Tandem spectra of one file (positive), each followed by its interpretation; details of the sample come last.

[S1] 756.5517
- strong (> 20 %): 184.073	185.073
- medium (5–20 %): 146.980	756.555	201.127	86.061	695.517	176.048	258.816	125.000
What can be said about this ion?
Likely the lipid PC 34:3 (C42H78NO8P, [M+H]+). Observed at 8.1 min.
Fragment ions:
- m/z 86.061 C4H8NO+
- m/z 125.000 C2H6O4P+
- m/z 184.073 C5H15NO4P+
- m/z 201.127 C14H17O+
- m/z 756.555 precursor

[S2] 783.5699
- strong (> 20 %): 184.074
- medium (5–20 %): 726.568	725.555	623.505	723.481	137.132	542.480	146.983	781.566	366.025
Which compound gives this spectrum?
Best ion formula, uncertain: C44H81NO8P+. What was isolated is the M+1 isotope of that ion. Observed at 8.2 min.

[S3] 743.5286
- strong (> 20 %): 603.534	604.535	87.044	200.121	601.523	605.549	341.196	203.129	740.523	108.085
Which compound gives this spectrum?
By mass alone: 87.044 C4H7O2+. No formula scored well. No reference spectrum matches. Observed at 10.2 min.

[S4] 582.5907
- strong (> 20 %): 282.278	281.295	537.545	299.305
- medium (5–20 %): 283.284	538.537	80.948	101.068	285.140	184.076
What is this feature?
Best ion formula, uncertain: C36H76N3O2+. Another ion of the same compound would help confirm this. Observed at 10.5 min.

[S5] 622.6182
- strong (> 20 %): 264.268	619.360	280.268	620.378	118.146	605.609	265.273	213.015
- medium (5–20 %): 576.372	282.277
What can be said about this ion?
Best ion formula, uncertain: C40H80NO3+. This scan alone may not settle the call. Observed at 13.0 min.

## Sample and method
MS platform: maXis
Run type: blank
Data set: CF Strains ASM Media
